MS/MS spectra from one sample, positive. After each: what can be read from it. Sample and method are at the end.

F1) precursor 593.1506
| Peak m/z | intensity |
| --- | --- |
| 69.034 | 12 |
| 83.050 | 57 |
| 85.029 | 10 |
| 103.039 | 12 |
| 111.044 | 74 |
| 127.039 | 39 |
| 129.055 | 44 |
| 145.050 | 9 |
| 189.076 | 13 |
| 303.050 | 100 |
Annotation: [M+H]+ of C27H28O15; probably CC1OC(Oc2c(-c3ccc(O)c(O)c3)oc3cc(O)cc(O)c3c2=O)C(O)C(O)C1OC(=O)CC(C)(O)CC(=O)O or a near isomer. Class: Flavonoids. Estimated probability 0.78. Observed at 314 s.
Fragment ions: 69.034 C4H5O+; 83.050 C5H7O+; 85.029 C4H5O2+; 103.039 C4H7O3+; 111.044 C6H7O2+; 127.039 C6H7O3+; 129.055 C6H9O3+; 145.050 C6H9O4+; 189.076 C8H13O5+; 303.050 C15H11O7+
Ranked candidates for C27H28O15 [M+H]+: CC1OC(Oc2c(-c3ccc(O)c(O)c3)oc3cc(O)cc(O)c3c2=O)C(O)C(O)C1OC(=O)CC(C)(O)CC(=O)O: 0.18; none of these: 0.82

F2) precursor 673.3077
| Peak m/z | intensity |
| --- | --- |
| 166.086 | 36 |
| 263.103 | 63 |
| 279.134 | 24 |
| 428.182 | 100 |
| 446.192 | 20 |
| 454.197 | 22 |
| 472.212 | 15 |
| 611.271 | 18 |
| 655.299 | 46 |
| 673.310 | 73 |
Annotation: The ion is C32H49O15+. A better scan would help confirm this. Much of the strong signal is not assigned to this ion. Observed at 300 s.

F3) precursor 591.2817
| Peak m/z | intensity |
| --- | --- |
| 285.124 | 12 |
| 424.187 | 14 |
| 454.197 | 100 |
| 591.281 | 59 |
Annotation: Tentative composition C32H39N4O7+. Estimated probability 0.51. Observed at 282 s.
Fragment ions: 285.124 C16H17N2O3+; 424.187 C23H26N3O5+; 454.197 C24H28N3O6+; 591.281 C32H39N4O7+ precursor

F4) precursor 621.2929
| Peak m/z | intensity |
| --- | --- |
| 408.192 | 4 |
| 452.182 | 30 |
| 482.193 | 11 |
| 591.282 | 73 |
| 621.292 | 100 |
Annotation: Formula candidates: C33H41N4O8+ 0.11. Losses from the precursor: CH2O to 591.282. Observed at 308 s.

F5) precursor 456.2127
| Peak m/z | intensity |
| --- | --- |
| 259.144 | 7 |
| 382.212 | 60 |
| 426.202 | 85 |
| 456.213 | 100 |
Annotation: The ion is C24H30N3O6+. A better scan would help confirm this. Estimated probability 0.94. Observed at 289 s.
Fragment ions: 259.144 C15H19N2O2+; 382.212 C22H28N3O3+; 426.202 C23H28N3O5+; 456.213 C24H30N3O6+ precursor

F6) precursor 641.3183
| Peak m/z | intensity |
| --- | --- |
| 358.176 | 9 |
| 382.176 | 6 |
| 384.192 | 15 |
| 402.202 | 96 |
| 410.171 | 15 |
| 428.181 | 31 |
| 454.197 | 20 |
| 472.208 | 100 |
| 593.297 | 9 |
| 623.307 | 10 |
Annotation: The ion is C32H49O13+. A better scan would help confirm this. Much of the strong signal is not assigned to this ion. Observed at 322 s.

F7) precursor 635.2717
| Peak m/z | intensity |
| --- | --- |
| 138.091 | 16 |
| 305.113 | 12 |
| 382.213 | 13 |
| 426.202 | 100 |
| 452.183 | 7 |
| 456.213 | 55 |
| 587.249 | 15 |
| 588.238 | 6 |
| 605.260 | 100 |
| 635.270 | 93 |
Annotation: Likely formula C33H38N4O9 ([M+H]+, ion C33H39N4O9+). Class: Tetrapyrroles and derivatives. A better scan would help confirm this. Estimated probability 0.86. Observed at 294 s.
Fragment ions: 138.091 C8H12NO+; 305.113 C15H17N2O5+; 382.213 C22H28N3O3+; 426.202 C23H28N3O5+; 456.213 C24H30N3O6+; 587.249 C32H35N4O7+; 605.260 C32H37N4O8+; 635.270 C33H39N4O9+ precursor

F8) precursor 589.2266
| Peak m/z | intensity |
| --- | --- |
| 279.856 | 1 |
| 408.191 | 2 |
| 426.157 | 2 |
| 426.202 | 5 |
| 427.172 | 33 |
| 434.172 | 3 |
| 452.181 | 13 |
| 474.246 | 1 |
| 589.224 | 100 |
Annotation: Tentative composition C28H38NaO12+. Estimated probability 0.74. Observed at 309 s.
Fragment ions: 426.202 C23H31NaO6+•; 427.172 C22H28NaO7+; 452.181 C24H29NaO7+•; 589.224 C28H38NaO12+ precursor

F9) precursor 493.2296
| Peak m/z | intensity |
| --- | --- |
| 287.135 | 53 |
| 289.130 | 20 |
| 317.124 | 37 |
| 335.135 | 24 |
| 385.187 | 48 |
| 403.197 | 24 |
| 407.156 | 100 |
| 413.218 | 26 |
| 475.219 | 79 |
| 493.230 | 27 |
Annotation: Likely formula C23H32N4O8 ([M+H]+, ion C23H33N4O8+). Estimated probability 0.77. Observed at 299 s.
Fragment ions: 287.135 C11H19N4O5+; 289.130 C14H17N4O3+; 317.124 C15H17N4O4+; 335.135 C15H19N4O5+; 403.197 C20H27N4O5+; 407.156 C18H23N4O7+; 475.219 C23H31N4O7+; 493.230 C23H33N4O8+ precursor

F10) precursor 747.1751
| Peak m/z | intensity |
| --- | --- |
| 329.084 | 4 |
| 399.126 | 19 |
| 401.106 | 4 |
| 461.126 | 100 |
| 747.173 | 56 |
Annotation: [M+Na]+ of C32H36O19; a weak lead is CC(O)(CC(=O)O)CC(=O)OCC1OC(Oc2c(-c3ccc(O)cc3)oc3cc(O)cc(O)c3c2=O)C(OC2OCC(O)(CO)C2O)C(O)C1O or something close to it. Class: Flavonoids. Estimated probability 0.52. Observed at 279 s.
Fragment ions: 329.084 C12H18NaO9+; 399.126 C16H24NaO10+; 401.106 C15H22NaO11+; 461.126 C17H26NaO13+; 747.173 C32H36NaO19+ precursor
Ranked candidates for C32H36O19 [M+Na]+: CC(O)(CC(=O)O)CC(=O)OCC1OC(Oc2c(-c3ccc(O)cc3)oc3cc(O)cc(O)c3c2=O)C(OC2OCC(O)(CO)C2O)C(O)C1O: 0.39; none of these: 0.61

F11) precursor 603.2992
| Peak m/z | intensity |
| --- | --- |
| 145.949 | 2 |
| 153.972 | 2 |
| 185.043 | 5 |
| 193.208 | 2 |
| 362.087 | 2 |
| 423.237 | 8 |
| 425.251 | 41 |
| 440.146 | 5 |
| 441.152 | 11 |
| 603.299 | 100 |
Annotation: Likely formula C27H48O13 ([M+Na]+, ion C27H48NaO13+). A better scan would help confirm this. Estimated probability 0.91. Observed at 280 s.
Fragment ions: 185.043 C6H10NaO5+; 425.251 C21H38NaO7+; 603.299 C27H48NaO13+ precursor
Ranked candidates for C27H48O13 [M+Na]+: C=CC(C)(CCC=C(C)CCC(OC1OC(CO)C(O)C(O)C1O)C(C)(C)O)OC1OC(CO)C(O)C(O)C1O (in silico): 0.11; C=CC(C)(CCC=C(C)CCC(O)C(C)(C)OC1OC(CO)C(O)C(O)C1O)OC1OC(CO)C(O)C(O)C1O (in silico): 0.04; none of these: 0.85

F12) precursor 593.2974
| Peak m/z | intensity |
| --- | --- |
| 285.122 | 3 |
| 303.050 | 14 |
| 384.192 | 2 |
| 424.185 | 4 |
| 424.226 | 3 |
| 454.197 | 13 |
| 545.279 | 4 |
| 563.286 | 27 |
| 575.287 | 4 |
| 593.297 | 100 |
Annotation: Losses from the precursor: H2O to 575.287, CH2O to 563.286. Observed at 280 s.

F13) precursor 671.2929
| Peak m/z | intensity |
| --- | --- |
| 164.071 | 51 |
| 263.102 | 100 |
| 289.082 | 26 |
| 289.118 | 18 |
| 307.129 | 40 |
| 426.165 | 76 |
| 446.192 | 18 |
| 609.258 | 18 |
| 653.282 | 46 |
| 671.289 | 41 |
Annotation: Formula candidates: C33H43N4O11+ 0.32. Losses from the precursor: H2O to 653.282. Observed at 294 s.

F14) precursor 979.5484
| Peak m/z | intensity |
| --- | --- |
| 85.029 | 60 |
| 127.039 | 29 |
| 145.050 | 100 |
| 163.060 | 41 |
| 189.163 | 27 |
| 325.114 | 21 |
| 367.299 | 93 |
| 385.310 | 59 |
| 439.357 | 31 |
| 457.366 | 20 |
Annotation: Likely formula C48H82O20 ([M+H]+, ion C48H83O20+). Class: Steroids and steroid derivatives. Estimated probability 0.84. Observed at 301 s.
Fragment ions: 85.029 C4H5O2+; 127.039 C6H7O3+; 145.050 C6H9O4+; 163.060 C6H11O5+; 189.163 C14H21+; 325.114 C12H21O10+; 367.299 C26H39O+; 385.310 C26H41O2+; 439.357 C30H47O2+

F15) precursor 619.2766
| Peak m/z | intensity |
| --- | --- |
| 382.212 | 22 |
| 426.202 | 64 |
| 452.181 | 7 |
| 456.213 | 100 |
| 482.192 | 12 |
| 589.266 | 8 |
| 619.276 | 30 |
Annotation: Likely formula C33H38N4O8 ([M+H]+, ion C33H39N4O8+). A better scan would help confirm this. Estimated probability 0.72. Observed at 330 s.
Fragment ions: 382.212 C22H28N3O3+; 426.202 C23H28N3O5+; 452.181 C24H26N3O6+; 456.213 C24H30N3O6+; 482.192 C25H28N3O7+; 589.266 C32H37N4O7+; 619.276 C33H39N4O8+ precursor

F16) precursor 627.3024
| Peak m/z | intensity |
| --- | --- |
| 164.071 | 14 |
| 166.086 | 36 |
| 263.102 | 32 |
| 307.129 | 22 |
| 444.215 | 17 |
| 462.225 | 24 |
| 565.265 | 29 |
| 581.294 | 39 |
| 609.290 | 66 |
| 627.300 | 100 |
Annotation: Low-mass fragments fit 166.086 C9H12NO2+. Observed at 273 s.

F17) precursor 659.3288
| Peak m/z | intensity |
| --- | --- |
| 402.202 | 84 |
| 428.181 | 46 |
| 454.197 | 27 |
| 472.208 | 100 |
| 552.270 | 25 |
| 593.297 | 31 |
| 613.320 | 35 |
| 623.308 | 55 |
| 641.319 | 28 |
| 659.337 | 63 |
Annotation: Losses from the precursor: H2O to 641.319, 2 H2O to 623.308. Observed at 291 s.

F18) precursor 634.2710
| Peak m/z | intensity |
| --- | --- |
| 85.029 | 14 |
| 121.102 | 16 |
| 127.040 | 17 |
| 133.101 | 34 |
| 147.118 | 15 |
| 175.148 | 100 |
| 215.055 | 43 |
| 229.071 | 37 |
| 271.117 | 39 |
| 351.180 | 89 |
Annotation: Likely formula C28H40O15 ([M+NH4]+, ion C28H44NO15+). Estimated probability 0.77. Observed at 283 s.
Fragment ions: 85.029 C4H5O2+; 121.102 C9H13+; 127.040 C6H7O3+; 133.101 C10H13+; 147.118 C11H15+; 175.148 C13H19+; 215.055 C9H11O6+; 229.071 C10H13O6+; 271.117 C13H19O6+; 351.180 C19H27O6+

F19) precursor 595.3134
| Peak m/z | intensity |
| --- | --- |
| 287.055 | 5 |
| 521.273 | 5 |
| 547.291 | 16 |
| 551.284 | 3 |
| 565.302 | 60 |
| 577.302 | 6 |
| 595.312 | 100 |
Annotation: Formula candidates: C31H47O11+ 0.72. Top candidate: [M+H]+ of C31H46O11. Assuming C31H47O11+: fragments: 577.302 C31H45O10+, 565.302 C30H45O10+, 551.284 C29H43O10+, 547.291 C30H43O9+, 287.055 C15H11O6+. Losses from the precursor: H2O to 577.302, CH2O to 565.302. Observed at 279 s.

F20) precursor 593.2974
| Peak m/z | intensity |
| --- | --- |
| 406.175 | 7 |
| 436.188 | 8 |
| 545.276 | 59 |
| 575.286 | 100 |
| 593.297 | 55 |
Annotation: Tentative composition C32H41N4O7+. Estimated probability 0.53. Observed at 331 s.
Fragment ions: 436.188 C24H26N3O5+; 545.276 C31H37N4O5+; 575.286 C32H39N4O6+; 593.297 C32H41N4O7+ precursor

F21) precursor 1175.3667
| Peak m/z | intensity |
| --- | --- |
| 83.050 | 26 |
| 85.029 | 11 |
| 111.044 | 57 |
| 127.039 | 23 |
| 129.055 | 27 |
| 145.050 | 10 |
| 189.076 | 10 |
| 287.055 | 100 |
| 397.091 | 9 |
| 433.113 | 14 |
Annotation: Low-mass fragments fit 145.050 C6H9O4+, 129.055 C6H9O3+, 127.039 C6H7O3+, 111.044 C6H7O2+. Observed at 272 s.

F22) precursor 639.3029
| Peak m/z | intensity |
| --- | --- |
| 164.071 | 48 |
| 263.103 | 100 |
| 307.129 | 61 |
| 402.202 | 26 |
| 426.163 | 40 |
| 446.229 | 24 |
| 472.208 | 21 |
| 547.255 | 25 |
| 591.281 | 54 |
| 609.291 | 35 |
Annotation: Formula candidates: C33H43N4O9+ 0.28. Losses from the precursor: CH2O to 609.291. Observed at 298 s.

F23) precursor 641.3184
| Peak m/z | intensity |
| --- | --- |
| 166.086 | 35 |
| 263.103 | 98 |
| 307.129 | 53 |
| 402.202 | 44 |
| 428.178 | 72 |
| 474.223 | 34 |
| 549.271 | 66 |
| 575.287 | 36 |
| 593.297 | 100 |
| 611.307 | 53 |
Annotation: Tentative composition C32H49O13+. A better scan would help confirm this. Observed at 290 s.

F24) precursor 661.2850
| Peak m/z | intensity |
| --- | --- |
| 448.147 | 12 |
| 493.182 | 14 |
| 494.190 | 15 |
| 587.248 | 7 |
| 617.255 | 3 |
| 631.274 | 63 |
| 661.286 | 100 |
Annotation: Tentative composition C35H41N4O9+. A better scan would help confirm this. Observed at 298 s.

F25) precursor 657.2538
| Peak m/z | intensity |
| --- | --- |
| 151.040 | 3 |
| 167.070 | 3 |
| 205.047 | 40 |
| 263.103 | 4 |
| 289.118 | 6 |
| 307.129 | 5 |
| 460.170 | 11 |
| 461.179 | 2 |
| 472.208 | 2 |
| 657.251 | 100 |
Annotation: Likely formula C33H38N4O9 ([M+Na]+, ion C33H38N4NaO9+). Class: Tetrapyrroles and derivatives. Another ion of the same compound would help confirm this. Estimated probability 0.86. Observed at 284 s.
Fragment ions: 151.040 C8H7O3+; 167.070 C9H11O3+; 205.047 C9H10NaO4+; 263.103 C13H15N2O4+; 289.118 C15H17N2O4+; 307.129 C15H19N2O5+; 460.170 C20H27N3NaO8+; 472.208 C24H30N3O7+; 657.251 C33H38N4NaO9+ precursor

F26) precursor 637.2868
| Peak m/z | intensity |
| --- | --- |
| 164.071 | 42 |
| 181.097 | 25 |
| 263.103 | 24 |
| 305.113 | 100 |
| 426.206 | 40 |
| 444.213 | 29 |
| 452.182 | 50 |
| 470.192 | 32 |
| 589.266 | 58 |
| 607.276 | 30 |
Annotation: Tentative composition C33H41N4O9+. Another ion of the same compound would help confirm this. Estimated probability 0.69. Observed at 306 s.
Fragment ions: 164.071 C9H10NO2+; 181.097 C9H13N2O2+; 263.103 C13H15N2O4+; 305.113 C15H17N2O5+; 426.206 C28H28NO3+; 444.213 C23H30N3O6+; 452.182 C24H26N3O6+; 470.192 C24H28N3O7+; 589.266 C32H37N4O7+; 607.276 C32H39N4O8+

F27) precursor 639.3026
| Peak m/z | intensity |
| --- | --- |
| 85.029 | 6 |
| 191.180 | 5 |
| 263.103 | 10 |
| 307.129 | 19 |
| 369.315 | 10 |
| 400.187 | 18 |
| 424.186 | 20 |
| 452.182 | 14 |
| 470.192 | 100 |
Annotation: Tentative composition C32H47O13+. A better scan would help confirm this. Much of the strong signal is not assigned to this ion. Observed at 330 s.

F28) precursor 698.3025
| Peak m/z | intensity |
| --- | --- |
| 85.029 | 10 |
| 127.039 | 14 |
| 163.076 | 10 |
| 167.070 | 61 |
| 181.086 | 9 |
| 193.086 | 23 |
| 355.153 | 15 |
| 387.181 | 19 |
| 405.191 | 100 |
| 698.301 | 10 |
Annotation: Low-mass fragments fit 127.039 C6H7O3+, 85.029 C4H5O2+. Observed at 317 s.

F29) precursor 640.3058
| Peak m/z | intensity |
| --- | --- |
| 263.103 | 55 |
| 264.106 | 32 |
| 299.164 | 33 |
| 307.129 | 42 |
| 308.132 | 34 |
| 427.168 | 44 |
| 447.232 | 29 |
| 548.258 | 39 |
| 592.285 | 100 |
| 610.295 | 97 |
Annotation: Formula candidates: C34H46N3O7S+ 0.12. Losses from the precursor: CH2O to 610.295. Observed at 294 s.

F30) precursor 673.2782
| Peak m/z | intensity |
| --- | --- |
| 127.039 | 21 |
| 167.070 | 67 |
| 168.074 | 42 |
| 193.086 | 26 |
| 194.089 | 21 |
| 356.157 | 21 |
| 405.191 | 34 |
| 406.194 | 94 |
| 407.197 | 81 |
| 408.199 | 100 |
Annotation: Low-mass fragments fit 167.070 C9H11O3+, 127.039 C6H7O3+. Observed at 318 s.

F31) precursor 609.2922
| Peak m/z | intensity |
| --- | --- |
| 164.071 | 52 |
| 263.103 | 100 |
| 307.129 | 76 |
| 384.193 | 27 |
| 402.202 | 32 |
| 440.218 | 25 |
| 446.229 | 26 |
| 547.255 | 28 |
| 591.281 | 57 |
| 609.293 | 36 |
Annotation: Formula candidates: C32H41N4O8+ 0.40. Losses from the precursor: H2O to 591.281. Observed at 299 s.

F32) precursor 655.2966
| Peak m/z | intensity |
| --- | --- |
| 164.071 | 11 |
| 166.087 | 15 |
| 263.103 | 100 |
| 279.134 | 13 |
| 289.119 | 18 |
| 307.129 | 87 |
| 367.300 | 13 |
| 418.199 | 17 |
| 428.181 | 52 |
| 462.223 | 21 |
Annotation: The ion is C32H47O14+. A better scan would help confirm this. Much of the strong signal is not assigned to this ion. Observed at 297 s.

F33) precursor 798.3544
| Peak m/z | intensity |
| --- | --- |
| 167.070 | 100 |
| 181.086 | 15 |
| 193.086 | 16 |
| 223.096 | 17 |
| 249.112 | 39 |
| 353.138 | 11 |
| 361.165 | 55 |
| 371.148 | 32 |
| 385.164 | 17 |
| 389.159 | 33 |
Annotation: Tentative composition C38H56NO17+. Another ion of the same compound would help confirm this. Estimated probability 0.73. Observed at 272 s.
Fragment ions: 167.070 C9H11O3+; 181.086 C10H13O3+; 193.086 C11H13O3+; 223.096 C12H15O4+; 249.112 C14H17O4+; 353.138 C21H21O5+; 361.165 C20H25O6+; 385.164 C22H25O6+; 389.159 C21H25O7+

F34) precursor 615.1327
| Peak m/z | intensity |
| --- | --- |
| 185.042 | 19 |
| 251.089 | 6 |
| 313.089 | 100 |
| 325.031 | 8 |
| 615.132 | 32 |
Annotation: [M+Na]+ of C27H28O15; a weak lead is CC1OC(Oc2c(-c3ccc(O)c(O)c3)oc3cc(O)cc(O)c3c2=O)C(O)C(O)C1OC(=O)CC(C)(O)CC(=O)O or something close to it. Class: Flavonoids. Estimated probability 0.56. Observed at 315 s.
Fragment ions: 185.042 C6H10NaO5+; 251.089 C11H16NaO5+; 313.089 C12H18NaO8+; 325.031 C15H10NaO7+; 615.132 C27H28NaO15+ precursor

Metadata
Organism: Asplenium musifolium
Instrument: Orbitrap Fusion
Material: leaf
Setting: botanical garden, adult live plants
Project: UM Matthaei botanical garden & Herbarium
